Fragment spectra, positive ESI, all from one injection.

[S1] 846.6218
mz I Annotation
134.0874 15
140.9648 9
177.1138 10
190.1183 10
211.2399 9 C15H31+
224.1841 10
283.2635 100 C18H35O2+
284.2680 22
316.6957 10
340.3893 20 C23H50N+
347.2019 10
349.1780 10
355.8085 9
403.2395 10
406.2874 10
466.3416 9 C27H49NO3P+
482.3648 9
509.0094 9
517.3279 11 C27H50O7P+
523.9602 9
539.7553 9
692.3777 10
786.1623 9
807.9930 10
829.1163 10
843.7498 12
844.4834 11
846.6119 73 C46H89NO10P+ (precursor)
Annotation?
Tentative composition C46H89NO10P+. A better scan would help confirm this. Eluted at 7.5 min.

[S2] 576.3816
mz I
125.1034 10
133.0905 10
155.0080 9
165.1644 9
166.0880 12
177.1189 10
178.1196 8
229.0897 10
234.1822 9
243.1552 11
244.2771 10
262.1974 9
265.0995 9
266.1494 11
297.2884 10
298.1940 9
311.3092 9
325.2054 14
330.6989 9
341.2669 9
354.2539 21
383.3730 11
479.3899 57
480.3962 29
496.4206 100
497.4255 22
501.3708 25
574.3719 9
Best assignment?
Tentative composition C26H58NO10S+. Another ion of the same compound would help confirm this. Eluted at 7.5 min.

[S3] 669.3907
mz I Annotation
102.0650 3
151.0656 3
155.0997 2
193.1653 2
209.1532 2
234.0728 3
263.2513 3
272.8106 2
283.2614 6 C18H35O2+
284.2693 3
291.2248 3
304.2568 2
309.8622 3
309.9358 3
345.8328 3
347.2548 7
348.2699 3
433.9869 2
545.4008 12 C28H58NaO8+
546.4027 4
585.4774 8
586.4819 4
589.4287 100 C30H62NaO9+
590.4308 46
591.4343 5
592.4406 4
599.4704 2
666.3109 3
Which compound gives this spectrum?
[M+Na]+ of C30H62O12S; a weak lead is CCCCCCCCCCCCCCOCCOCCOCCOCCOCCOCCOCCOCCOS(=O)(=O)O or something close to it. Eluted at 7.5 min.
Chance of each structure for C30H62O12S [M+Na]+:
CCCCCCCCCCCCCCOCCOCCOCCOCCOCCOCCOCCOCCOS(=O)(=O)O (56%)
something else (44%)

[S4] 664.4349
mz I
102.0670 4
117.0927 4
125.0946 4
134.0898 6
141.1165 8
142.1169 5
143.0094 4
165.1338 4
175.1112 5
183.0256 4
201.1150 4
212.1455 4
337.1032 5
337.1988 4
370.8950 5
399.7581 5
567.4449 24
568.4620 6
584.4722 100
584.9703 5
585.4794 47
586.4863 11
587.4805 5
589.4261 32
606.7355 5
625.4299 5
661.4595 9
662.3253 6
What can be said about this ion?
Tentative composition C30H66NO12S+. Another ion of the same compound would help confirm this. Eluted at 7.5 min.

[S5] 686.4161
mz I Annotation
133.0825 5
177.1128 6 C8H17O4+
207.0544 4
225.1110 3
239.0865 6
270.7032 4
287.1742 3
296.8464 4
363.2578 3
365.1294 9
391.2819 4
409.1863 3
422.2468 4
459.2845 4
482.8500 3
489.7596 4
545.3964 4
569.3710 3
571.4178 14
589.4291 100 C30H62NaO9+
590.4329 43
591.4426 6
605.4049 9
606.3912 5
669.5229 4
670.5100 5
680.9783 4
681.4610 3
What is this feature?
Tentative composition C30H65NNaO12S+. Another ion of the same compound would help confirm this. Eluted at 7.6 min.

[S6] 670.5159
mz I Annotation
119.0846 3
124.0782 3
125.0990 3
133.0853 9 C6H13O3+
142.9808 3
155.1102 3
199.1180 3
221.1362 6 C10H21O5+
243.1504 3
265.1669 3
269.2135 3
283.2621 92 C18H35O2+
284.2655 15
285.2631 3
287.2079 3
354.2277 3
415.3607 8
477.3869 3
545.3970 6
589.4297 97 C32H61O9+
590.4311 34
591.4253 7
592.4402 4
653.4833 23 C34H69O11+
654.4864 16
655.4976 3
668.4637 3
670.5086 100 C34H72NO11+ (precursor)
What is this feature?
Tentative composition C34H72NO11+. A better scan would help confirm this. Eluted at 7.6 min.
Chance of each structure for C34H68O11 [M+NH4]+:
CCCCCCCCCCCCCCCC(=O)OCCOCCOCCOCCOCCOCCOCCOCCOCCO (43%)
something else (57%)

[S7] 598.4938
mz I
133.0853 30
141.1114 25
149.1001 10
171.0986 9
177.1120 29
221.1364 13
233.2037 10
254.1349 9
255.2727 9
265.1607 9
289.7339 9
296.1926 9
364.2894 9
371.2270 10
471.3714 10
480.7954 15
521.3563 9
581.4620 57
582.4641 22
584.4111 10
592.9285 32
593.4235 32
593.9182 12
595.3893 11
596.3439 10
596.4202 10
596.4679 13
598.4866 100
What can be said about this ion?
Tentative composition C31H68NO9+. A better scan would help confirm this. Eluted at 7.6 min.

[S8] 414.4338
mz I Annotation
107.0703 6
109.1015 2 C8H13+
115.0685 2
117.0903 3 C6H13O2+
125.1013 2
127.1488 2
175.1294 2
179.0905 2
187.0253 2
215.0932 2
233.1778 2
317.3020 5
318.2994 2
339.2538 2
352.3948 2
366.4073 4 C25H52N+
378.4073 7 C26H52N+
379.3240 2
379.4108 2
390.2096 2
396.4192 55 C26H54NO+
397.4225 12
398.4255 3
411.3101 10
411.3615 2
412.3120 16
412.3625 2
414.4304 100 C26H56NO2+ (precursor)
Identity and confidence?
Tentative composition C26H56NO2+. A better scan would help confirm this. Eluted at 7.7 min.

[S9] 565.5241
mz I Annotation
97.1005 4
109.1002 3
125.0958 3
135.1155 7 C10H15+
149.1321 6 C11H17+
153.1292 7
155.1789 4
167.1425 3
171.1370 4 C10H19O2+
185.1533 5 C11H21O2+
199.1688 3
205.1956 3
213.1839 5 C13H25O2+
227.2014 3
247.2422 21 C18H31+
265.2530 100 C18H33O+
266.2551 22
283.2621 51 C18H35O2+
284.2660 13
309.2783 22 C20H37O2+
310.2791 8
529.4988 11 C36H65O2+
530.5009 6
547.4204 7
547.5098 8 C36H67O3+
548.4288 4
548.5067 3
563.3846 4
Which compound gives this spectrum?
Tentative composition C36H69O4+. A better scan would help confirm this. Eluted at 7.8 min.

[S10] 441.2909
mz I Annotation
91.0509 6
95.0862 7 C7H11+
105.0703 7 C8H9+
109.1010 10 C8H13+
111.0832 7
121.0987 10 C9H13+
133.0878 10
139.1110 6 C9H15O+
141.1650 6
143.1092 6
151.0968 100 C6H15O4+
155.1467 6
177.1145 9
189.1574 6
203.1764 7 C15H23+
211.2393 6 C15H31+
217.1319 6
233.1753 7 C12H25O4+
249.1769 6
299.2352 7 C18H35OS+
339.3009 9
341.2853 8
355.3062 8
361.3306 94 C21H45O4+
362.3342 20
363.3321 10
438.3284 7
439.3318 9
Which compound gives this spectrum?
C21H45O7S+; most likely C21H44O7S as [M+H]+. No structure assigned. Likely class: Organic sulfuric acids and derivatives. A better scan would help confirm this. Eluted at 7.8 min.
Chance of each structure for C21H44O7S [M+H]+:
2-[2-(2-pentadecoxyethoxy)ethoxy]ethyl hydrogen sulfate, CCCCCCCCCCCCCCCOCCOCCOCCOS(=O)(=O)O (50%)
something else (50%)

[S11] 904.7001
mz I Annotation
115.1110 4 C7H15O+
117.0903 2 C6H13O2+
159.1376 2 C9H19O2+
173.1535 8 C10H21O2+
175.1342 3
231.1961 11 C13H27O3+
233.1696 3
289.2346 5 C16H33O4+
291.2091 2 C22H27+
347.2875 4
366.2956 2 C22H40NO3+
383.3111 3 C23H43O4+
384.3201 2
407.3084 2
463.2679 5 C26H39O7+
464.2727 2
465.3214 4 C27H45O6+
483.3592 2 C35H47O+
485.2526 12
486.2502 4
487.2482 2
529.2822 2
601.4094 2 C29H61O12+
887.6582 3 C46H95O15+
888.6556 2 C45H94NO15+
901.5967 2
902.6292 2
904.6931 100 C46H98NO15+ (precursor)
Best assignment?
Tentative composition C46H98NO15+. Another ion of the same compound would help confirm this. Eluted at 7.8 min.

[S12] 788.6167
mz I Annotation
131.0704 1 C6H11O3+
133.0850 4 C6H13O3+
142.9419 1
143.0784 1
143.1093 1
173.0939 1 C12H13O+
175.1349 1
205.1443 2
221.1414 3
222.0936 1 C8H16NO6+
232.1332 1 C14H18NO2+
287.2721 1 C21H35+
313.3080 3 C20H41O2+
353.2117 3
357.3346 2 C22H45O3+
373.2420 1
397.2328 2 C25H33O4+
441.2638 2
485.2514 2
547.3336 2 C24H51O13+
589.3544 1
768.7952 1
771.5811 9 C40H83O13+
772.5765 3 C39H82NO13+
773.5901 2
786.5132 1
786.5507 2
788.6083 100 C40H86NO13+ (precursor)
Annotation?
Tentative composition C40H86NO13+. A better scan would help confirm this. Eluted at 7.8 min.

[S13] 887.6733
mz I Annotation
101.0971 9 C6H13O+
115.1107 29 C7H15O+
117.0904 21 C6H13O2+
139.0266 6
173.1530 100 C10H21O2+
174.1557 16
175.1319 12 C9H19O3+
228.0198 5
231.1953 67 C13H27O3+
232.2014 11
233.1751 25 C12H25O4+
289.2367 31 C16H33O4+
290.2373 8
291.2183 7 C15H31O5+
309.2379 7 C19H33O3+
347.2783 13 C19H39O5+
349.2599 7 C18H37O6+
405.3128 10 C29H41O+
425.3122 8 C21H45O8+
465.3084 11
466.3467 7
485.2516 38
486.2564 19
487.2539 12
529.2866 6
713.5204 6
882.9223 6
887.6695 11 C46H95O15+ (precursor)
Annotation?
Tentative composition C46H95O15+. Likely class: Organooxygen compounds. Eluted at 7.8 min.
Chance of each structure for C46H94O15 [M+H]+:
CCCCOCC(C)OCC(C)OCC(C)OCC(C)OCC(C)OCC(C)OCC(C)OCC(C)OCC(C)OCC(C)OCC(C)OCC(C)OCC(C)OCC(C)O (32%)
CCCCOC(C)COC(C)COC(C)COC(C)COC(C)COC(C)COC(C)COC(C)COC(C)COC(C)COC(C)COC(C)COC(C)COC(C)CO (27%)
something else (41%)

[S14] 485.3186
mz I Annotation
107.0679 5 C4H11O3+
127.1518 5
161.0966 8 C11H13O+
169.1926 5 C12H25+
177.1108 7 C8H17O4+
178.1165 7
187.0946 8 C9H15O4+
187.1422 5
194.1308 5
195.1241 26
196.1251 7
211.1309 9 C12H19O3+
212.1413 5
233.1141 5 C14H17O3+
244.1685 5
259.2313 5
275.0779 5 C8H19O8S+
299.2629 5
304.2048 5
339.2849 14 C21H39O3+
340.2895 6
405.3563 100 C23H49O5+
406.3609 29
407.3611 8
408.2940 5
451.3357 6
482.3706 29
483.3707 11
What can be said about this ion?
C23H49O8S+; most likely C23H48O8S as [M+H]+. No structure assigned. A better scan would help confirm this. Eluted at 7.9 min.
Chance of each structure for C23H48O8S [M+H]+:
CCCCCCCCCCCCCCCOCCOCCOCCOCCOS(=O)(=O)O (30%)
something else (70%)

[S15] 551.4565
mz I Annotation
111.1191 12
117.0906 6 C6H13O2+
125.1307 10 C9H17+
133.0857 39
134.0904 9
141.1641 8 C10H21+
177.1120 30
178.1192 7
221.1381 19
239.1568 10
265.1593 12
269.2832 8 C18H37O+
283.1760 15 C12H27O7+
309.1913 8 C14H29O7+
313.3088 18 C20H41O2+
314.3121 9
327.1997 44 C14H31O8+
357.3358 11 C22H45O3+
358.3375 7
427.3396 11
471.3690 11 C27H51O6+
472.3717 7
507.4247 10 C28H59O7+
508.4240 8
549.2569 6
549.3729 6
549.5319 8
551.4516 100 C30H63O8+ (precursor)
Identity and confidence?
Tentative composition C30H63O8+. A better scan would help confirm this. Eluted at 8.0 min.
Chance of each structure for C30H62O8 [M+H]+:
CCCCCCCCCCCCCCCCOCCOCCOCCOCCOCCOCCOCCO (23%)
CCCCCCCCC(CCCCCC)COCCOCCOCCOCCOCCOCCOCCO (5%)
CC(C)(C)OCCCCCCCCCCCCCCOCCOCCOCCOCCOCCOCCO (3%)
something else (69%)

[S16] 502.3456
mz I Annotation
108.0721 2
122.0975 2
133.0873 5
138.1302 2
139.1040 2
141.1131 3
163.1444 2
173.0572 2
195.1221 18 C8H19O5+
195.1682 2
196.1239 3
198.1431 3
209.0842 2
209.1158 4
216.1342 2
239.2323 2
280.1727 2
299.3019 3
405.3568 100 C23H49O5+
406.3610 30
407.3701 6
422.3882 7
423.3137 2
423.3873 3
427.3237 2
481.3689 2
486.4039 3
Identity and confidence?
[M+NH4]+ of C23H48O8S; a weak lead is CCCCCCCCCCCCCCCOCCOCCOCCOCCOS(=O)(=O)O or something close to it. Eluted at 8.0 min.
Chance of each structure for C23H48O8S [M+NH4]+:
CCCCCCCCCCCCCCCOCCOCCOCCOCCOS(=O)(=O)O (51%)
something else (49%)

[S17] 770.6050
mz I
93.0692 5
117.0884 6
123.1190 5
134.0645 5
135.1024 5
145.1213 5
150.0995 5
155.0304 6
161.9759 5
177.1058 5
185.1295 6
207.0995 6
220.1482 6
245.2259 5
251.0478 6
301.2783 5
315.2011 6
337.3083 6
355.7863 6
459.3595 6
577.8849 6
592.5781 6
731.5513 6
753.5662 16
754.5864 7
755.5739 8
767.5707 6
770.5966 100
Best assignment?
Tentative composition C40H84NO12+. A better scan would help confirm this. Eluted at 8.0 min.

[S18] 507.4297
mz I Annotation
99.0427 4 C5H7O2+
117.0917 4
121.0991 4
125.1361 4
133.0856 44
134.0866 4
153.1653 7
155.1801 5 C11H23+
166.1035 5
177.1116 22
183.2058 4
195.1224 5 C8H19O5+
221.1380 8
225.2553 4
226.2611 5
239.1508 10
240.1606 4
265.1642 5 C12H25O6+
269.2837 5 C18H37O+
270.2961 4
283.1747 40 C12H27O7+
313.3097 8 C20H41O2+
357.3334 7 C22H45O3+
427.3405 100 C25H47O5+
428.3414 35
463.3983 19 C26H55O6+
505.3499 11
507.4265 53 C28H59O7+ (precursor)
Identity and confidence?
Tentative composition C28H59O7+. Eluted at 8.0 min.
Chance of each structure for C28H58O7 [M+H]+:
CCCCCCCCCCCCCCCCOCCOCCOCCOCCOCCOCCO (37%)
something else (63%)

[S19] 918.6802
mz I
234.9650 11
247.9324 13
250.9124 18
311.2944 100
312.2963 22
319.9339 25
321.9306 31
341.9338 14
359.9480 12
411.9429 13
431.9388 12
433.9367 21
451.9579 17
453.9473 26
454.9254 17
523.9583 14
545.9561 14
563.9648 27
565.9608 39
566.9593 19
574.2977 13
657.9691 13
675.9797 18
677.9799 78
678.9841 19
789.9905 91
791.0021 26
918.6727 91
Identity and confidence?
Tentative composition C46H96NO16+. A better scan would help confirm this. Much of the strong signal is not assigned to this ion. Eluted at 8.0 min.

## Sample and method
Species: Homo sapiens
Mass spectrometer: maXis
Study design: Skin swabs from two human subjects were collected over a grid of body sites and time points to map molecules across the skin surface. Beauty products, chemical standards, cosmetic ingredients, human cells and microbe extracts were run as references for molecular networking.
Material: skin swab
Project: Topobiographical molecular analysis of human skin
